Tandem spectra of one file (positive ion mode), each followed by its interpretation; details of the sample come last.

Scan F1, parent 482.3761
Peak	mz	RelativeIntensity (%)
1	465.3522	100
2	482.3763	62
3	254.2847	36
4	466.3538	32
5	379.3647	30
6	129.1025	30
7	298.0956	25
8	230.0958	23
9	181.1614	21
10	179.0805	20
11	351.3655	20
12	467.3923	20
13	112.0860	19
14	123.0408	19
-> Mass differences fit NH3 to 465.3522. Small ions: 129.1025 C6H13N2O+, 112.0860 C5H10N3+. Ranked ion formulas (unconfirmed): C27H52N3O2S+, score 0.14. Elutes at 7.7 min.

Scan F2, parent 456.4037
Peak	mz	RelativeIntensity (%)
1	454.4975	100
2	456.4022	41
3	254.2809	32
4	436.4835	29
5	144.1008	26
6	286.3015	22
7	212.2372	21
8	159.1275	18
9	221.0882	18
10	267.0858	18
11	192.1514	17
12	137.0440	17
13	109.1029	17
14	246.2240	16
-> No confident match or formula. Elutes at 8.2 min.

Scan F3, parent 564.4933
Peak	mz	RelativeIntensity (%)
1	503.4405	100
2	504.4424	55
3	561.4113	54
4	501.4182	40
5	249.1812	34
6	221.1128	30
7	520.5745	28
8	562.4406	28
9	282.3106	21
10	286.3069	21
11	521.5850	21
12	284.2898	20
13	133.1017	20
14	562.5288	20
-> Small ions: 133.1017 C10H13+. Elutes at 10.5 min.

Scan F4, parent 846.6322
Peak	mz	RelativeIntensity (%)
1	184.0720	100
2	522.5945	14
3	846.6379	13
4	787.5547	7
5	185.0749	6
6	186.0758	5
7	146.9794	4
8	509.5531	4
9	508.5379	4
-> Tentative composition C50H89NO7P+. Elutes at 9.6 min.
Peak formulas, by exact mass: 846.6379 = precursor; 522.5945 = C36H76N+

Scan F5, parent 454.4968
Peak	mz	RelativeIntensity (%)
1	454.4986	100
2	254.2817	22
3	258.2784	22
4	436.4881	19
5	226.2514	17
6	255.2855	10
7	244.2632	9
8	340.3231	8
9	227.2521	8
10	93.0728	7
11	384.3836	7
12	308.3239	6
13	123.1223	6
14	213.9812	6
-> Tentative composition C30H64NO+. This scan alone may not settle the call. Elutes at 8.9 min.

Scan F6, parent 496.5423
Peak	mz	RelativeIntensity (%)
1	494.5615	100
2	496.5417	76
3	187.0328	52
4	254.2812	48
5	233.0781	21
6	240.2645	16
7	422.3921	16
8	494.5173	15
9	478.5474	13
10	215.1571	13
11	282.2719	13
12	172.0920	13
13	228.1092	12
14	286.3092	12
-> Tentative composition C33H70NO+. Much of the strong signal is not assigned to this ion. Elutes at 10.3 min.

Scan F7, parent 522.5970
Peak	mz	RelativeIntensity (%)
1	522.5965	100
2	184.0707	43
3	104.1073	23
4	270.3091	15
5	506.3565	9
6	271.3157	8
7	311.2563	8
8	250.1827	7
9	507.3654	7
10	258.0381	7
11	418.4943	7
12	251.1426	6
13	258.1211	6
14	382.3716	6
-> Small ions: 104.1073 C5H14NO+. Often a marker: 104.1073 (choline); isomers are possible. Elutes at 7.4 min.

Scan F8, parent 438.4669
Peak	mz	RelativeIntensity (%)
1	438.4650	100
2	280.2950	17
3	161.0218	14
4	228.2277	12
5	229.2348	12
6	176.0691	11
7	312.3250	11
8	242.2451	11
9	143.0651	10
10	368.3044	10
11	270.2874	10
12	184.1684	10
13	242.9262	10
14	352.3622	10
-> Tentative composition C29H60NO+. This scan alone may not settle the call. Elutes at 11.6 min.

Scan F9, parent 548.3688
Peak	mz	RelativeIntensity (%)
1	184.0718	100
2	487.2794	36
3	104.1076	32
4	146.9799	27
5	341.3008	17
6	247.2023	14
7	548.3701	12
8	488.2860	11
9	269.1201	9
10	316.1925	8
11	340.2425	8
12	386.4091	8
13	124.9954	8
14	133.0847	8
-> A weak lead: LPC 20:2, C28H54NO7P, [M+H]+. Elutes at 7.0 min.
Peak formulas, by exact mass: 548.3701 = precursor; 488.2860 = C25H45O7P+•; 104.1076 = C5H14NO+

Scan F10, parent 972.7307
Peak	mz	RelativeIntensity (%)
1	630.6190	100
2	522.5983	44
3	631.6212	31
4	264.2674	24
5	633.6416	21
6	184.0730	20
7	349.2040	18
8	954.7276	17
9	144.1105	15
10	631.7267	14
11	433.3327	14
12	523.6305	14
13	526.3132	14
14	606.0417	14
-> Probably Hex2Cer 42:2;O2, C54H101NO13, as [M+H]+. Elutes at 9.2 min.
Peak formulas, by exact mass: 630.6190 = C42H80NO2+; 349.2040 = C23H27NO2+•; 264.2674 = C18H34N+

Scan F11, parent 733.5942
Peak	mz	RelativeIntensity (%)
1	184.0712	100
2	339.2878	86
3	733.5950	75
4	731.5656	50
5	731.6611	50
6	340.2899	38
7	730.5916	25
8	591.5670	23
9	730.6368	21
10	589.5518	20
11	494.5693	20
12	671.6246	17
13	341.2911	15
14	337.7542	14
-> Not annotated. Elutes at 12.0 min.

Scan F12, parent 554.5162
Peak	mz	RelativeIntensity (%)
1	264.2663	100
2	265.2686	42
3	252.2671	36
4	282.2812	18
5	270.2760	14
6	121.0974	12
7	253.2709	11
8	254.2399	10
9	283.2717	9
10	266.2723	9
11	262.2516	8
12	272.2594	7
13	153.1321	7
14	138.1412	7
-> Unassigned. Elutes at 10.9 min.

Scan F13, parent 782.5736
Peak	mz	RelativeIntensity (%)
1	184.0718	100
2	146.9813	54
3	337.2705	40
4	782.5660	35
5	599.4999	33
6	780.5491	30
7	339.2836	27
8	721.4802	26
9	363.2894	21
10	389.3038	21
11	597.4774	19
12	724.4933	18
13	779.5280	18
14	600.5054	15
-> Unknown. Elutes at 10.6 min.

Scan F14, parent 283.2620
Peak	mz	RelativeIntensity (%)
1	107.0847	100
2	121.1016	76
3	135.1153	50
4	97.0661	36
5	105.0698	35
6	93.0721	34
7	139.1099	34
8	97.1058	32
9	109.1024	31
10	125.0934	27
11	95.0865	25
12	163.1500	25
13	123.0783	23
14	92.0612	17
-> Composition C18H35O2+; not identified further. Much of the strong signal is not assigned to this ion. Elutes at 7.3 min.

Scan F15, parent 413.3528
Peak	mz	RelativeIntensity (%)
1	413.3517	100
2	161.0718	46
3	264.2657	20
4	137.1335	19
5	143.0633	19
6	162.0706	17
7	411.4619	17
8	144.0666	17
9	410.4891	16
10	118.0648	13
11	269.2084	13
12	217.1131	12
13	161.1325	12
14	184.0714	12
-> Small ions: 161.1325 C12H17+, 118.0648 C8H8N+. Elutes at 9.6 min.

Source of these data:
Sample origin: Homo sapiens
Mass spectrometer: maXis
Study design: Sputum from cystic fibrosis patients was cultured at different pH values (5 to 8.5) to see how pH changes the sputum metabolome. Each patient sample is compared across the pH series, with uncultured sputum and a control series (Con) also included.
This injection: treatment: culture in medium at set pH; material: cystic fibrosis sputum; clinical group: cystic fibrosis; dose: pH 7
Study: WinCF pH Experiment Dec 2015
Accession: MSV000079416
